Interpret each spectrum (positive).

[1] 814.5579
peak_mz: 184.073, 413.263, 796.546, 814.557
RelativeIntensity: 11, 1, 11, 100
label: C5H15NO4P+, -, C44H79NO9P+ (H2O lost), C44H81NO10P+ (precursor)
Annotation: Likely the lipid PC 36:4;O2 (C44H80NO10P, [M+H]+). Estimated probability 0.73. RT 4.1 min.

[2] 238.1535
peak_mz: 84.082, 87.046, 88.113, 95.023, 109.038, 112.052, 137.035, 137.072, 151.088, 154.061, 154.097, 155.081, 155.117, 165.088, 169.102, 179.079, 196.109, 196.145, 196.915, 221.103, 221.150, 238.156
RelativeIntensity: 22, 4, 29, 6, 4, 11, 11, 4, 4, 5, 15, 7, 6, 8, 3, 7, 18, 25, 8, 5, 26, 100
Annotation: Small ions: 154.097 C7H12N3O+, 88.113 C5H14N+, 84.082 C5H10N+. Often a marker: 84.082 (lysine or pipecolate immonium); isomers are possible. RT 4.4 min.

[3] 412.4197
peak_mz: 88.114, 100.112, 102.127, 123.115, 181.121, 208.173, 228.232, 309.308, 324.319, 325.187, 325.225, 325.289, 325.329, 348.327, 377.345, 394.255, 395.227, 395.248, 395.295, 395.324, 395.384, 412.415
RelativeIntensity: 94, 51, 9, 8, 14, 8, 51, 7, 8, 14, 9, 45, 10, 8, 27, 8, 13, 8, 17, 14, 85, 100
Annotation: Small ions: 102.127 C6H16N+, 100.112 C6H14N+. RT 4.1 min.

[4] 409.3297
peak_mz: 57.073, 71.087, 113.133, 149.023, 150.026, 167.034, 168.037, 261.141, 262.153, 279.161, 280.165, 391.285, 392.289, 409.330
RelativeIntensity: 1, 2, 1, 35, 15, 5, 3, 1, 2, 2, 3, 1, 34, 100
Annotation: Ion formula probably C23H46NaO4+. Another ion of the same compound would help confirm this. RT 4.0 min.

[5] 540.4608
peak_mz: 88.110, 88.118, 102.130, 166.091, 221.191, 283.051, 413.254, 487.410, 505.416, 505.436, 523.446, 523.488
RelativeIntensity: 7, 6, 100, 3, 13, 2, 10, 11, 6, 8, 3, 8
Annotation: Ion formula probably C32H62NO5+. A better scan would help confirm this. RT 4.0 min.

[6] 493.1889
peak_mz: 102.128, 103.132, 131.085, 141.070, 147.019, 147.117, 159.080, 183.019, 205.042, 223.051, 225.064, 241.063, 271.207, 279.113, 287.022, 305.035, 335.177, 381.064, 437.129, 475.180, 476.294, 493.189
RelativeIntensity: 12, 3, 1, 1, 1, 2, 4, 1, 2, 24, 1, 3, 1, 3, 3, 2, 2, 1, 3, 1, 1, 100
label: -, -, -, -, -, C11H15+, C11H11O+, -, -, -, -, -, C19H27O+, -, C11H13O5P2+, C11H15O6P2+, C19H28O3P+, C17H19O6P2+, C21H27O6P2+ (C4H8 lost), -, -, C25H35O6P2+ (precursor)
Annotation: Likely formula C25H34O6P2 ([M+H]+, ion C25H35O6P2+). Estimated probability 0.82. RT 4.5 min.
Possible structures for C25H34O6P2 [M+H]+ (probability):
  CC(C)(C)c1ccccc1OP1OCC2(CO1)COP(Oc1ccccc1C(C)(C)C)OC2 0.23
  CC(C)(C)c1ccc(OP2OCC3(COP(Oc4ccccc4)OC3)CO2)c(C(C)(C)C)c1 (in silico) 0.13
  none of these 0.64

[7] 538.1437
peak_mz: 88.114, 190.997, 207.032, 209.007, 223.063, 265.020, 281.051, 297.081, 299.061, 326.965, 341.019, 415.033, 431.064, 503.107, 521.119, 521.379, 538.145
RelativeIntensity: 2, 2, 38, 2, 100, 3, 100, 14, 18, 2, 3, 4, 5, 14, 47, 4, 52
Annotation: Precursor loses NH3 to 521.119, H2O + NH3 to 503.107. RT 4.4 min.

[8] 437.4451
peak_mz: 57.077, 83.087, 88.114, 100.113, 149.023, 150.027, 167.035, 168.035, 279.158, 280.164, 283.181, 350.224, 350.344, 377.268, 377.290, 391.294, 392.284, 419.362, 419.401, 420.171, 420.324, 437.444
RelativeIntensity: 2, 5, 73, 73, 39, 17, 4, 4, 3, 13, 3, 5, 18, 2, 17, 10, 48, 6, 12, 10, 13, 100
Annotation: Ion formula probably C28H57N2O+. A better scan would help confirm this. RT 4.5 min.

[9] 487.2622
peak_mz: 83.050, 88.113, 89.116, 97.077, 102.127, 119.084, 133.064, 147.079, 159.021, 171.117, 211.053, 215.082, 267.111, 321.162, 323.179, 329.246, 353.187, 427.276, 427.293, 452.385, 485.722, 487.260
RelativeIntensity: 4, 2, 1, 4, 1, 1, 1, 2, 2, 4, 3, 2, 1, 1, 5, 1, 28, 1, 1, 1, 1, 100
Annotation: Tentative formulas, best first: C27H39N2O4S+ (85% of fragment height). Small ions: 171.117 C13H15+, 97.077 C5H9N2+, 88.113 C5H14N+, 83.050 C5H7O+. RT 4.3 min.

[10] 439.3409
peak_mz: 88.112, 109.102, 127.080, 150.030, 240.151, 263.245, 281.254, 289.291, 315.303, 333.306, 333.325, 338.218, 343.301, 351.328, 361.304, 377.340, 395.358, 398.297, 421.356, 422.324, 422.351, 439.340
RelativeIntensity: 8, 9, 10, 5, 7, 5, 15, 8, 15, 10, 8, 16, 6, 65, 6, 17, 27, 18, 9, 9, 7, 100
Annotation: Ion formula probably C26H47O5+. A better scan would help confirm this. RT 4.0 min.

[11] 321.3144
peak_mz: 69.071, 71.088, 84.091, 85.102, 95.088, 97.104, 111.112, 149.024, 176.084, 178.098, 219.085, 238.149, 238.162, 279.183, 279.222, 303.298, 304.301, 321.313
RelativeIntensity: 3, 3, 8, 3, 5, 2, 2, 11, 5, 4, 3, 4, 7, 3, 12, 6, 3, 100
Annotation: Composition C22H41O+; not identified further. A better scan would help confirm this. RT 4.5 min.

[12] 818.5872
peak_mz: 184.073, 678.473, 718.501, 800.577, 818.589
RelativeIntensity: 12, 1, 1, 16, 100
label: C5H15NO4P+, C35H69NO9P+, C38H73NO9P+, C44H83NO9P+ (H2O lost), C44H85NO10P+ (precursor)
Annotation: Likely formula C44H84NO10P ([M+H]+, ion C44H85NO10P+). Estimated probability 0.80. RT 4.3 min.

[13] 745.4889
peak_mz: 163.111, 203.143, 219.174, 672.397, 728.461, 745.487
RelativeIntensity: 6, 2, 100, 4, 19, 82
label: C11H15O+, -, C15H23O+, C40H54N3O6+ (C4H11N lost), C44H62N3O6+ (NH3 lost), C44H65N4O6+ (precursor)
Annotation: Tentatively CC(C)(C)c1cc(Cn2c(=O)n(Cc3cc(C(C)(C)C)c(O)c(C(C)(C)C)c3)c(=O)n(Cc3cc(C(C)(C)C)c(O)c(C(C)(C)C)c3)c2=O)ccc1O (C44H61N3O6, [M+NH4]+). Estimated probability 0.67. RT 4.2 min.
Possible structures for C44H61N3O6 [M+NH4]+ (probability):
  CC(C)(C)c1cc(Cn2c(=O)n(Cc3cc(C(C)(C)C)c(O)c(C(C)(C)C)c3)c(=O)n(Cc3cc(C(C)(C)C)c(O)c(C(C)(C)C)c3)c2=O)ccc1O 0.67
  none of these 0.33

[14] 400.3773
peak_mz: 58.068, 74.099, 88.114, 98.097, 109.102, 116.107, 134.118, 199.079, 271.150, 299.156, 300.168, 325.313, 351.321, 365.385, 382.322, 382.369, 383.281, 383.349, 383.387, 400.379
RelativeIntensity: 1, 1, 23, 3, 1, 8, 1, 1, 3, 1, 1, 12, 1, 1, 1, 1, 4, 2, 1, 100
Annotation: Likely formula C24H49NO3 ([M+H]+, ion C24H50NO3+). RT 4.2 min.

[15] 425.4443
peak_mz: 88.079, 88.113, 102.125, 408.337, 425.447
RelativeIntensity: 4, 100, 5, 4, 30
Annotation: Tentative formulas, best first: C27H57N2O+ (43% of fragment height). Small ions: 88.113 C5H14N+. RT 4.5 min.

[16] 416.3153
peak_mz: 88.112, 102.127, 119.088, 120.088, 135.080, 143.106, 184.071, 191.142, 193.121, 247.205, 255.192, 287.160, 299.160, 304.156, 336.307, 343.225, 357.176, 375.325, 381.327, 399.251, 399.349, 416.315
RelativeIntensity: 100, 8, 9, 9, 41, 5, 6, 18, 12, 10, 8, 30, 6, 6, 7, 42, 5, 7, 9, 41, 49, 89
label: C5H14N+, C6H16N+, -, -, C9H11O+, C8H15O2+, -, -, C12H17O2+, C17H27O+, -, -, -, -, -, C22H31O3+ (C4H11N lost), -, -, -, -, -, C26H42NO3+ (precursor)
Annotation: Composition C26H42NO3+; not identified further. A better scan would help confirm this. Estimated probability 0.93. RT 4.3 min.

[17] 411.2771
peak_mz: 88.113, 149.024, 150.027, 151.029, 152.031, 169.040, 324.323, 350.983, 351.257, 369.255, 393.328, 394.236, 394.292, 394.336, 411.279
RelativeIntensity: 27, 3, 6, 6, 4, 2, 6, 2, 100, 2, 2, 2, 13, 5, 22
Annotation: Precursor loses C2H4O2 to 351.257. Small ions: 88.113 C5H14N+. RT 4.2 min.

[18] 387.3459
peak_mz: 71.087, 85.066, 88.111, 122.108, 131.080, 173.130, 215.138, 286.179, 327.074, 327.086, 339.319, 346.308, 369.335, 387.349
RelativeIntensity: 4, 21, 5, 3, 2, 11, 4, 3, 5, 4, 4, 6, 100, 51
label: -, -, -, -, -, -, -, -, -, -, -, -, C23H45O3+ (H2O lost), C23H47O4+ (precursor)
Annotation: Likely formula C23H46O4 ([M+H]+, ion C23H47O4+). A better scan would help confirm this. Estimated probability 0.86. RT 4.0 min.

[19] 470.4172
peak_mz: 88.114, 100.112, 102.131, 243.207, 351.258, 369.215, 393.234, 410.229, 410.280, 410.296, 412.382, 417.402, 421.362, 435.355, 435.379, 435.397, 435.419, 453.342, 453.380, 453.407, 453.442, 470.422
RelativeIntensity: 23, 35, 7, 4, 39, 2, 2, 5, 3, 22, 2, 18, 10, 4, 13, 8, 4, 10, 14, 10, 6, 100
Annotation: Ion formula probably C28H56NO4+. This spectrum alone may not be enough to confirm it. RT 4.2 min.

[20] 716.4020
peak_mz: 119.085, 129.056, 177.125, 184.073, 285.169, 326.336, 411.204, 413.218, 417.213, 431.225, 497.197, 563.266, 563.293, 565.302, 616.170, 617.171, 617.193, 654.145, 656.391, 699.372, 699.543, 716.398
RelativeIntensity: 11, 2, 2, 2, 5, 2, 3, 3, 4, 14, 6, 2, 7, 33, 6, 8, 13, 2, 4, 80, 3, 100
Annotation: Tentative formulas, best first: C43H55N3NaO5+ (75% of fragment height); C43H53F3N3O3+ (78% of fragment height); C42H55FN3O6+ (78% of fragment height). Small ions: 119.085 C9H11+. RT 4.2 min.

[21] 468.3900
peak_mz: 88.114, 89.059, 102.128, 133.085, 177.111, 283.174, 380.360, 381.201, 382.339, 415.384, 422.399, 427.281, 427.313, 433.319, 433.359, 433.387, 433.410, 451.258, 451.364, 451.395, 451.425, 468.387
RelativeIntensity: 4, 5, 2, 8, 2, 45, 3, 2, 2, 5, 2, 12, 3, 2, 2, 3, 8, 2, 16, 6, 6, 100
label: -, -, -, -, -, C12H27O7+, -, -, -, -, -, -, -, -, -, -, -, -, C24H51O7+ (NH3 lost), -, -, C24H54NO7+ (precursor)
Annotation: Ion formula probably C24H54NO7+. Estimated probability 0.68. RT 4.4 min.
Possible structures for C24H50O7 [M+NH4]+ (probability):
  Hexaethylene glycol monododecyl ether, CCCCCCCCCCCCOCCOCCOCCOCCOCCOCCO 0.45
  none of these 0.55

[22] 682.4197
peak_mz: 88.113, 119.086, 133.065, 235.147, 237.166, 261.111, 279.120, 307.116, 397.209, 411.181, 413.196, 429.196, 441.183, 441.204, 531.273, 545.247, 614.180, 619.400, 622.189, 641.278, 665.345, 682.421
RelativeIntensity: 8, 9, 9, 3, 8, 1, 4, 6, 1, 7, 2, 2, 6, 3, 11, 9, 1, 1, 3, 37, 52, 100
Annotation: Small ions: 119.086 C9H11+, 88.113 C5H14N+. RT 4.3 min.

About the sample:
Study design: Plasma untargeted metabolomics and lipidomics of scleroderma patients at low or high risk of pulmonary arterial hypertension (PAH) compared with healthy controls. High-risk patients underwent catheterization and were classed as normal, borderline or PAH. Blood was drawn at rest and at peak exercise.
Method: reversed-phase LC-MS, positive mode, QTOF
Run type: pooled QC
Data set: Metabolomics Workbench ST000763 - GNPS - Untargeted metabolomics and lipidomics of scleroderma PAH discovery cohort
